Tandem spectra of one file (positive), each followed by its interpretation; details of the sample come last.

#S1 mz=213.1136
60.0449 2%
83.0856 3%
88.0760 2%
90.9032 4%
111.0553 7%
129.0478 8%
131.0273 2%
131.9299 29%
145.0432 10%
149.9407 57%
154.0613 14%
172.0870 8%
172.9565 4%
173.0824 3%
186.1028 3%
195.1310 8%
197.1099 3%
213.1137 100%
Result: Likely inorganic or metal-containing ion. This scan alone may not settle the call. RT 705 s.

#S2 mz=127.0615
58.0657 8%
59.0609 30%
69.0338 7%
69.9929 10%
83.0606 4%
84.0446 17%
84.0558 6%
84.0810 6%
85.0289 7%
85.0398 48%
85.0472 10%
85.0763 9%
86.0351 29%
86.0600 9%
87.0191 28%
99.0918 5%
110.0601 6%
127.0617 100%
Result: Composition C4H7N4O+; not identified further. RT 704 s.

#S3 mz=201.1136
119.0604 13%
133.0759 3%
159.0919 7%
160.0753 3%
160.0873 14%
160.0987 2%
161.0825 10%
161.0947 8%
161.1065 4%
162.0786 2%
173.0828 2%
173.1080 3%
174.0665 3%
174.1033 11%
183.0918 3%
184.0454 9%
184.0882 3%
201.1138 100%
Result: Tentative composition C11H13N4+. The call may need more than this one scan. RT 704 s.
Peaks:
  201.1138 = C11H13N4+ precursor
  174.1033 = C10H12N3+ (HCN lost)
  173.0828 = C9H9N4+ (C2H4 lost)
  161.0947 = C9H11N3+•
  161.0825 = C8H9N4+ (C3H4 lost)
  160.0873 = C9H10N3+ (C2H3N lost)
  160.0753 = C8H8N4+•
  159.0919 = C10H11N2+ (CH2N2 lost)
  133.0759 = C8H9N2+ (C3H4N2 lost)
  119.0604 = C7H7N2+ (C4H6N2 lost)

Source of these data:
Acquired on: Q Exactive
Sample: material: Sigma chemical standard mixture; method: C18 reversed-phase UHPLC, Q Exactive, LC-MS/MS; run type: standard
Project: ONR - Primary - Standards
